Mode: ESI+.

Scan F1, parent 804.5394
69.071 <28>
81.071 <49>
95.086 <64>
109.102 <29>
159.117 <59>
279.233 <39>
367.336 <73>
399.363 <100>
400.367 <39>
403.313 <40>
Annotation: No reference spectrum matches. Formula: undetermined. By mass alone: 159.117 C12H15+, 109.102 C8H13+, 95.086 C7H11+, 81.071 C6H9+, 69.071 C5H9+. RT = 958 s

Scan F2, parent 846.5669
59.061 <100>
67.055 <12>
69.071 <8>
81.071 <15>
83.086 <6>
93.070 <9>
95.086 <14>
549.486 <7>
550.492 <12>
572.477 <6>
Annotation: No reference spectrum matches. Formula: undetermined. By mass alone: 95.086 C7H11+, 93.070 C7H9+, 83.086 C6H11+, 81.071 C6H9+, 69.071 C5H9+, 67.055 C5H7+, 59.061 C2H7N2+. RT = 958 s

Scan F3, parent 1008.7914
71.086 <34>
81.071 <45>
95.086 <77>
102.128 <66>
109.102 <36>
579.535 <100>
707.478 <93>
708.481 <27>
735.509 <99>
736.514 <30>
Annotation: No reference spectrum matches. Formula: undetermined. By mass alone: 109.102 C8H13+, 102.128 C6H16N+, 95.086 C7H11+, 81.071 C6H9+, 71.086 C5H11+. RT = 958 s

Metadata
Species: Homo sapiens
Instrument: Q-Exactive
Preparation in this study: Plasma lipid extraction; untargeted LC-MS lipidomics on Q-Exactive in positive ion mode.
Method: positive mode LC-MS, Q-Exactive
Material: plasma
Clinical group: early-stage lung cancer
Data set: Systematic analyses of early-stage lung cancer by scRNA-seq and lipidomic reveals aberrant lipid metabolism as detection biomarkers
